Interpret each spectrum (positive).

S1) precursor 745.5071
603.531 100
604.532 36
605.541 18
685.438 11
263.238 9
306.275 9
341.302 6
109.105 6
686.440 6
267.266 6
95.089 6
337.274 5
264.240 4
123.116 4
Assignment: Best ion formula, uncertain: C39H74N2O9P+. This scan alone may not settle the call. Eluted at 585 s.
Assigned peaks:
  m/z 686.440 C36H65NO9P+
  m/z 603.531 C34H71N2O6+
  m/z 337.274 C21H37O3+
  m/z 263.238 C18H31O+

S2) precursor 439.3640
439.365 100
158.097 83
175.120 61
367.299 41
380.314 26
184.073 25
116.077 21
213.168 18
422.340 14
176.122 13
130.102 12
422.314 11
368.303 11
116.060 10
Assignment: Candidate ion formulas, none certain: C24H47N4O3+ (63% of fragment height). The first would be C24H46N4O3 as [M+H]+. Under C24H47N4O3+: fragments: 422.340 C24H44N3O3+, 184.073 C7H10N3O3+, 175.120 C6H15N4O2+, 158.097 C11H12N+. Losses from the precursor: NH3 to 422.340. Eluted at 340 s.

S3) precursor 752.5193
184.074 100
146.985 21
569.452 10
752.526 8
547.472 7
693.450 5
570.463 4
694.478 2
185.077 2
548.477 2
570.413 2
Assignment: Best ion formula, uncertain: C42H75NO8P+. Eluted at 440 s.
Assigned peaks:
  m/z 752.526 precursor
  m/z 693.450 C39H66O8P+
  m/z 547.472 C35H63O4+
  m/z 184.074 C5H15NO4P+
  m/z 146.985 C4H4O4P+

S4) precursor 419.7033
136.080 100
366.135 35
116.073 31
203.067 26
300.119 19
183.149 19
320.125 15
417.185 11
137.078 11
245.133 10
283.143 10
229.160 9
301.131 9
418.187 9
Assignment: Unassigned. Eluted at 231 s.

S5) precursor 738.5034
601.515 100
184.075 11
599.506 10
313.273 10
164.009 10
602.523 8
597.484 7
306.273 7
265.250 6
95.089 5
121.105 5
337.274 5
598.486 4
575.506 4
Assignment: Best ion formula, uncertain: C39H74NNaO8P+. Class: Glycerophospholipids. Eluted at 487 s.
Assigned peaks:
  m/z 597.484 C37H66NaO4+
  m/z 313.273 C19H37O3+
  m/z 265.250 C16H34NaO+
  m/z 164.009 C2H8NNaO4P+

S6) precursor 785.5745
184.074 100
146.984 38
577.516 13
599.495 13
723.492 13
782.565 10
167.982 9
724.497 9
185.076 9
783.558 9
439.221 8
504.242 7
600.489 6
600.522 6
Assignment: Best ion formula, uncertain: C43H82N2O8P+. This scan alone may not settle the call. Eluted at 683 s.
Assigned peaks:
  m/z 599.495 C34H68N2O4P+
  m/z 439.221 C18H36N2O8P+
  m/z 184.074 C5H15NO4P+
  m/z 146.984 C4H4O4P+

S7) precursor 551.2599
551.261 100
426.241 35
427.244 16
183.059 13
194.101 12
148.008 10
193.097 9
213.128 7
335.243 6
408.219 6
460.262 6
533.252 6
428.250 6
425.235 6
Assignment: Candidate ion formulas, none certain: C28H43N2O5S2+ (96% of fragment height). Losses from the precursor: H2O to 533.252. Eluted at 215 s.

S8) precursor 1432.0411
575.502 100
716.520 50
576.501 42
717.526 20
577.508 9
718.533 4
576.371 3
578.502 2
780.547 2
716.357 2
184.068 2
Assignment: The ion is C78H149N2O16P2+. This ion alone may not settle the call. Some main peaks are unassigned, so the spectrum may be mixed. Eluted at 456 s.

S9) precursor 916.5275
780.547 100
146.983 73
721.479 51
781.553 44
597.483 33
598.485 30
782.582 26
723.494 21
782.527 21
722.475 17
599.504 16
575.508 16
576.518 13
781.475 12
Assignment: Best ion formula, uncertain: C46H78NO17+. This scan alone may not settle the call. Eluted at 541 s.

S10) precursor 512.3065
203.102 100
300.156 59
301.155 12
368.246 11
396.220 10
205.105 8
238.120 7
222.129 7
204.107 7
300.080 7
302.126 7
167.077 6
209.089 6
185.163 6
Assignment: C24H42N5O7+; most likely C24H41N5O7 as [M+H]+. No structure assigned. This scan alone may not settle the call. Eluted at 151 s.
Assigned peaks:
  m/z 302.126 C13H20NO7+
  m/z 300.156 C13H22N3O5+
  m/z 238.120 C11H16N3O3+
  m/z 222.129 C16H16N+
  m/z 209.089 C5H13N4O5+
Possible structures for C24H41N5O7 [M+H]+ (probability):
  CC(C)CC(N)C(=O)NC(C(=O)N1CCCC1C(=O)N1CCCC1C(=O)NC(CO)C(=O)O)C(C)C (in silico) 0.05
  CCC(C)C(N)C(=O)NC(C(=O)N1CCCC1C(=O)N1CCCC1C(=O)NC(CO)C(=O)O)C(C)C (in silico) 0.05
  something else 0.90

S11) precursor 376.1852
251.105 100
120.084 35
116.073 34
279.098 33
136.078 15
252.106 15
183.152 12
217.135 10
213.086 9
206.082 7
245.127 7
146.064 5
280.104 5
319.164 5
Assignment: Best ion formula, uncertain: C19H26N3O5+. This spectrum alone may not be enough to confirm it. Eluted at 232 s.
Assigned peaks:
  m/z 319.164 C17H23N2O4+
  m/z 279.098 C13H15N2O5+
  m/z 251.105 C12H15N2O4+
  m/z 245.127 C14H17N2O2+
  m/z 217.135 C13H17N2O+
  m/z 213.086 C9H13N2O4+
  m/z 206.082 C11H12NO3+
Possible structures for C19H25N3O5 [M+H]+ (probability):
  Pro-Tyr-Pro, O=C(NC(Cc1ccc(O)cc1)C(=O)N1CCCC1C(=O)O)C1CCCN1 0.19
  NC(Cc1ccc(OC(=O)C2CCCN2)cc1)C(=O)OC(=O)C1CCCN1 0.10
  something else 0.71

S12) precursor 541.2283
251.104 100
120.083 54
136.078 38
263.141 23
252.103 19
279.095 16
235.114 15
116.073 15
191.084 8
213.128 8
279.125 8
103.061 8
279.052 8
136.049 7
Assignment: Best ion formula, uncertain: C27H33N4O8+. Eluted at 187 s.
Assigned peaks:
  m/z 279.095 C8H15N4O7+
  m/z 263.141 C14H19N2O3+
  m/z 252.103 C16H14NO2+
  m/z 251.104 C12H15N2O4+
  m/z 235.114 C17H15O+
  m/z 213.128 C15H17O+
Possible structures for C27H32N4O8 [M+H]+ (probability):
  NC(CC(=O)O)C(=O)NC(Cc1ccc(O)cc1)C(=O)NC(Cc1ccccc1)C(=O)N1CCCC1C(=O)O (in silico) 0.11
  NC(CC(=O)O)C(=O)NC(Cc1ccc(O)cc1)C(=O)N1CCCC1C(=O)NC(Cc1ccccc1)C(=O)O (in silico) 0.04
  something else 0.85

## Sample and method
Source given for the study: animalia
MS platform: maXis
Preparation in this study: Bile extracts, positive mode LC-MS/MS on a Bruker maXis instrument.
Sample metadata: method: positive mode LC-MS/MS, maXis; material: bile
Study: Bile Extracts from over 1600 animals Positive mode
